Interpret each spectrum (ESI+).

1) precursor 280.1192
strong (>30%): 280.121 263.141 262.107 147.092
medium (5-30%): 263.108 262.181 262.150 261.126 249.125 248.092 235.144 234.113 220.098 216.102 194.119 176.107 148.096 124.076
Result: Ion C14H18NO5+, likely [M+H]+ of C14H17NO5; structure open. RT = 211 s

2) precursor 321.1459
strong (>30%): 321.147 [C16H21N2O5+ precursor] 303.135 [C16H19N2O4+ loss of H2O]
medium (5-30%): 304.122 303.099 289.120 [C15H17N2O4+ loss of CH4O] 289.084 275.139 [C15H19N2O3+ loss of CH2O2] 259.146 [C15H19N2O2+ loss of CH2O3]
weak (<5%): 277.157 [C15H21N2O3+ loss of CO2] 275.102 271.109 [C15H15N2O3+ loss of CH6O2] 261.124 [C14H17N2O3+ loss of C2H4O2] 258.114 [C15H16NO3+ loss of CH5NO2] 245.130 [C14H17N2O2+ loss of C2H4O3] 243.116 229.098 [C13H13N2O2+ loss of C3H8O3] 162.092 [C10H12NO+] 70.066 [C4H8N+]
Result: Ion C16H21N2O5+, likely [M+H]+ of C16H20N2O5; structure open. (p = 0.71). RT = 212 s

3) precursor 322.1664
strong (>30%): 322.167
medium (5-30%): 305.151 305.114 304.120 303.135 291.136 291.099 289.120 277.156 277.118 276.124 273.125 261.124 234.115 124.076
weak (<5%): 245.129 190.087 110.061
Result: Reads as metal adduct ion. (p = 0.59). RT = 212 s

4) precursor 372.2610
strong (>30%): 327.203 [C14H31O8+ loss of C2H7N] 133.087 89.061 [C4H9O2+]
medium (5-30%): 354.155 354.117 336.110 328.207 309.099 239.149 189.093 [C12H13O2+] 177.113 [C8H17O4+] 116.072 111.045 [C6H7O2+] 86.098 84.082 72.082 70.066 69.035 [C4H5O+]
Result: Ion C16H38NO8+, likely [M+NH4]+ of C16H34O8; structure open. Likely class: Organooxygen compounds. (p = 0.82). RT = 212 s.
Structure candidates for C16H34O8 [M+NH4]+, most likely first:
  CCOCCOCCOCCOCCOCCOCCOCCO 30%
  CCC(O)COCCOCCOCCOCCOCCOCCO 5%
  not listed 65%

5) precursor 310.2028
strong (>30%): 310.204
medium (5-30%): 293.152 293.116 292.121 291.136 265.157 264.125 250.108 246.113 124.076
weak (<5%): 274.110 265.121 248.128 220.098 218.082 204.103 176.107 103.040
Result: Low-mass fragments fit 124.076 C7H10NO+, 103.040 C4H7O3+. RT = 213 s

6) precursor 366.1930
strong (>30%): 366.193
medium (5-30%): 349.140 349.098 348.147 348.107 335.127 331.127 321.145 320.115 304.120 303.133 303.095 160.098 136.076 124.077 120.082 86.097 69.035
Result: Low-mass fragments fit 124.077 C7H10NO+, 120.082 C8H10N+, 86.097 C5H12N+, 69.035 C4H5O+. Commonly read as 120.082 (phenylalanine immonium), 86.097 (leucine or isoleucine immonium), though other structures fit. RT = 214 s

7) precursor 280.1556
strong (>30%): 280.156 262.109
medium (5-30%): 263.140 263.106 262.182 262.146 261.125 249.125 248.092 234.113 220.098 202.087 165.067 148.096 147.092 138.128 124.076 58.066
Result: Ion formula probably C15H22NO4+. RT = 214 s

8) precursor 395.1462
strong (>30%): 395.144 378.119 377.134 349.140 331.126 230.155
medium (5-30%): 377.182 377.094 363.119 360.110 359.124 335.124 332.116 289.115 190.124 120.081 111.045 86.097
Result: Mass differences fit NH3 to 378.119, H2O + NH3 to 360.110, CH2O2 to 349.140, C2H4O2 to 335.124. Low-mass fragments fit 120.081 C8H10N+, 111.045 C6H7O2+, 86.097 C5H12N+. Commonly read as 120.081 (phenylalanine immonium), 86.097 (leucine or isoleucine immonium), though other structures fit. Ranked ion formulas (unconfirmed): C19H24FN2O4S+ 0.20; C22H23N2O3S+ 0.12. RT = 215 s

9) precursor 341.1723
strong (>30%): 341.174 [C16H25N2O6+ precursor]
medium (5-30%): 324.109 323.124 282.159 [C14H22N2O4+•] 278.103 [C14H16NO5+ loss of C2H9NO]
weak (<5%): 326.149 [C15H22N2O6+•] 324.147 [C16H22NO6+ loss of NH3] 323.164 322.203 306.099 295.130 [C14H19N2O5+ loss of C2H6O] 264.088 [C13H14NO5+ loss of C3H11NO] 262.108 [C14H16NO4+ loss of C2H9NO2] 234.114 [C13H16NO3+] 189.092 [C12H13O2+] 124.077 [C7H10NO+] 100.077 [C5H10NO+] 70.066 [C4H8N+]
Result: Ion C16H25N2O6+, likely [M+NH4]+ of C16H21NO6; structure open. (p = 0.76). RT = 215 s

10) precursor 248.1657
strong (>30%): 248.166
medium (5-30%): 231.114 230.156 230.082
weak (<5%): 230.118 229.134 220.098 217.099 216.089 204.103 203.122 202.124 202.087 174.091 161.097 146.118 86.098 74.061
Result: Composition C15H22NO2+; not identified further. RT = 216 s

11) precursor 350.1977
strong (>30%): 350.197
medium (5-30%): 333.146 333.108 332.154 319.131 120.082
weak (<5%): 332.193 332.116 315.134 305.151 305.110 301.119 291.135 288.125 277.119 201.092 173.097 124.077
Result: Low-mass fragments fit 124.077 C7H10NO+, 120.082 C8H10N+. Commonly read as 120.082 (phenylalanine immonium), though other structures fit. RT = 216 s

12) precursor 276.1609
strong (>30%): 276.161 [C16H22NO3+ precursor]
medium (5-30%): 259.108 86.098 [C5H12N+] 84.082 [C5H10N+] 84.045 [C4H6NO+]
weak (<5%): 259.144 258.151 [C16H20NO2+ loss of H2O] 244.136 243.114 243.077 233.131 231.114 217.102 216.103 [C13H14NO2+ loss of C3H8O] 176.144 [C12H18N+] 132.103 [C6H14NO2+] 109.066 [C7H9O+] 85.029 [C4H5O2+]
Result: Ion C16H22NO3+, likely [M+H]+ of C16H21NO3; structure open. This scan alone may not settle the call. (p = 0.73). RT = 217 s

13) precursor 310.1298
strong (>30%): 310.130 [C15H20NO6+ precursor] 293.150 293.115 292.120 [C15H18NO5+ loss of H2O] 292.083 291.135
medium (5-30%): 291.098 274.109 [C15H16NO4+ loss of 2 H2O] 265.119 264.123 248.129 [C14H18NO3+ loss of CH2O3] 246.114 [C14H16NO3+ loss of CH2O2 + H2O] 232.098 [C13H14NO3+ loss of C2H6O3] 204.103 [C12H14NO2+] 154.051 [C7H8NO3+] 138.092 [C8H12NO+] 124.077 [C7H10NO+] 120.081 [C8H10N+]
Result: Ion C15H20NO6+, likely [M+H]+ of C15H19NO6; structure open. (p = 0.85). RT = 219 s

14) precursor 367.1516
strong (>30%): 367.151 [C17H23N2O7+ precursor] 350.122 349.140 [C17H21N2O6+ loss of H2O] 335.125 [C16H19N2O6+ loss of CH4O]
medium (5-30%): 349.102 332.117 331.127 322.132 321.143 317.114 [C16H17N2O5+ loss of CH6O2] 304.120 [C16H18NO5+ loss of CH5NO2] 303.094 289.117 [C12H19NO7+•] 270.171 220.098 [C12H14NO3+] 166.087 [C9H12NO2+] 136.077 [C8H10NO+] 120.081 [C8H10N+]
Result: Composition C17H23N2O7+; not identified further. This scan alone may not settle the call. (p = 0.91). RT = 219 s

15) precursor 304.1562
strong (>30%): 304.155 [C17H22NO4+ precursor]
medium (5-30%): 287.141 258.150 [C16H20NO2+ loss of CH2O2]
weak (<5%): 287.104 286.147 [C17H20NO3+ loss of H2O] 273.125 259.145 259.106 245.129 244.135 [C15H18NO2+ loss of C2H4O2] 230.119 [C14H16NO2+ loss of C3H6O2] 136.076 [C8H10NO+] 131.086 [C10H11+] 99.045 [C5H7O2+] 98.061 [C5H8NO+] 95.050 [C6H7O+] 83.050 [C5H7O+] 81.071 [C6H9+]
Result: Ion C17H22NO4+, likely [M+H]+ of C17H21NO4; structure open. (p = 0.74). RT = 220 s

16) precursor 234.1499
strong (>30%): 234.150 [C14H20NO2+ precursor]
weak (<5%): 217.135 217.098 216.176 216.140 [C14H18NO+ loss of H2O] 216.103 215.163 190.086 189.090 188.144 [C13H18N+ loss of CH2O2] 188.107 175.075 162.091 [C10H12NO+ loss of C4H8O] 161.097 [C11H13O+ loss of C3H7NO] 145.102 [C11H13+ loss of C3H7NO2] 124.077 [C7H10NO+] 105.070 [C8H9+] 104.072 [C4H10NO2+]
Result: Ion formula probably C14H20NO2+. (p = 0.88). RT = 222 s

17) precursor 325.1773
strong (>30%): 325.179 [C16H25N2O5+ precursor]
medium (5-30%): 310.154 [C15H22N2O5+•] 308.116 307.132 280.157 [C15H22NO4+ loss of CH3NO] 280.121 [C14H18NO5+ loss of C2H7N] 279.136 [C14H19N2O4+ loss of C2H6O] 266.165 [C14H22N2O3+•] 266.140 [C14H20NO4+ loss of C2H5NO] 262.110 [C14H16NO4+ loss of C2H9NO] 251.140 [C13H19N2O3+ loss of C3H6O2]
weak (<5%): 307.169 293.116 290.105 234.113 [C13H16NO3+ loss of C3H9NO2] 220.098 [C12H14NO3+] 173.097 [C12H13O+] 88.041 [C3H6NO2+]
Result: Ion formula probably C16H25N2O5+. (p = 0.69). RT = 223 s

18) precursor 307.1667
strong (>30%): 307.169 [C16H23N2O4+ precursor]
medium (5-30%): 290.141 [C16H20NO4+ loss of NH3] 290.104 289.156 [C16H21N2O3+ loss of H2O] 289.119 275.138 275.107 262.109 [C14H16NO4+ loss of C2H7N] 261.123 247.145 [C14H19N2O2+ loss of C2H4O2] 244.098 [C14H14NO3+ loss of C2H9NO] 218.119 [C13H16NO2+ loss of C3H7NO2] 88.077 [C4H10NO+]
weak (<5%): 263.140 [C14H19N2O3+ loss of C2H4O] 247.112 178.160 [C12H20N+] 96.082 [C6H10N+] 83.050 [C5H7O+]
Result: Ion formula probably C16H23N2O4+. (p = 0.87). RT = 223 s

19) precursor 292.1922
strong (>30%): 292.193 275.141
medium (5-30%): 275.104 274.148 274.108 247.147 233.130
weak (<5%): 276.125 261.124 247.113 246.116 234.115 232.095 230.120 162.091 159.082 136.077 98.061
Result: Ion formula probably C17H26NO3+. This ion alone may not settle the call. RT = 224 s

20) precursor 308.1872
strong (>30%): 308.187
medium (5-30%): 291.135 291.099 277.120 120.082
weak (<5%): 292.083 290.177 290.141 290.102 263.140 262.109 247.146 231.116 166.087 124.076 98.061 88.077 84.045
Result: Ion formula probably C17H26NO4+. This scan alone may not settle the call. RT = 224 s

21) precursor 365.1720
strong (>30%): 365.175 [C18H25N2O6+ precursor]
medium (5-30%): 348.150 348.113 347.161 [C18H23N2O5+ loss of H2O] 347.125 333.191 333.148 [C17H21N2O5+ loss of CH4O] 332.188 320.115 [C16H18NO6+ loss of C2H7N] 319.129 [C16H19N2O5+ loss of C2H6O] 301.116 201.093 [C13H13O2+] 199.113 [C14H15O+] 138.056 [C7H8NO2+] 136.077 [C8H10NO+] 124.077 [C7H10NO+] 120.082 [C8H10N+] 70.066 [C4H8N+]
Result: Ion formula probably C18H25N2O6+. (p = 0.55). RT = 224 s

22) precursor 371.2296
strong (>30%): 133.087 89.061 [C4H9O2+ from *CCOCCO]
medium (5-30%): 371.228 [C16H35O9+ precursor] 177.113 [C8H17O4+ from *CCOCCOCCOCCO] 87.045 [C4H7O2+]
weak (<5%): 354.120 134.090 107.071 103.040 90.064 86.097 84.046 70.066
Result: Likely Octaethylene glycol, OCCOCCOCCOCCOCCOCCOCCOCCO (C16H34O9, [M+H]+). Likely class: Organooxygen compounds. (p = 0.89). RT = 224 s.
Structure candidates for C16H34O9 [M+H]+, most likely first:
  Octaethylene glycol, OCCOCCOCCOCCOCCOCCOCCOCCO 89%
  not listed 11%

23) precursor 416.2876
strong (>30%): 371.228 [C16H35O9+ loss of C2H7N] 133.087 89.061 [C4H9O2+]
medium (5-30%): 398.175 381.118 372.233 283.178 [C12H27O7+] 239.150 [C10H23O6+] 177.113 [C8H17O4+] 109.066 [C7H9O+] 95.050 [C6H7O+] 87.045 [C4H7O2+] 86.097 85.030 [C4H5O2+] 84.045 83.050 [C5H7O+] 72.082 70.066
Result: Ion formula probably C18H42NO9+. Likely class: Organooxygen compounds. (p = 0.84). RT = 225 s

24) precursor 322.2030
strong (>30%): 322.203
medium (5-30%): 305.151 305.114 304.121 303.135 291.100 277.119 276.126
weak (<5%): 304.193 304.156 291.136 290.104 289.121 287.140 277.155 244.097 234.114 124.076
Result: Ion formula probably C18H28NO4+. This ion alone may not settle the call. RT = 226 s

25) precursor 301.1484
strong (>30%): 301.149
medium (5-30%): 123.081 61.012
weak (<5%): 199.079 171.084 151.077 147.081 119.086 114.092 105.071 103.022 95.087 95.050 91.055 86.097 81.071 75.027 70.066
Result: Low-mass fragments fit 119.086 C9H11+, 114.092 C6H12NO+, 105.071 C8H9+, 95.087 C7H11+, 95.050 C6H7O+, 91.055 C7H7+, 86.097 C5H12N+, 81.071 C6H9+. Commonly read as 91.055 (benzyl or tropylium), 86.097 (leucine or isoleucine immonium), though other structures fit. RT = 226 s

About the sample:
Listed for the study as a whole: Synechococcus, environmental samples
Mass spectrometer: Q Exactive
Method: Pos mode, MS2
Dataset: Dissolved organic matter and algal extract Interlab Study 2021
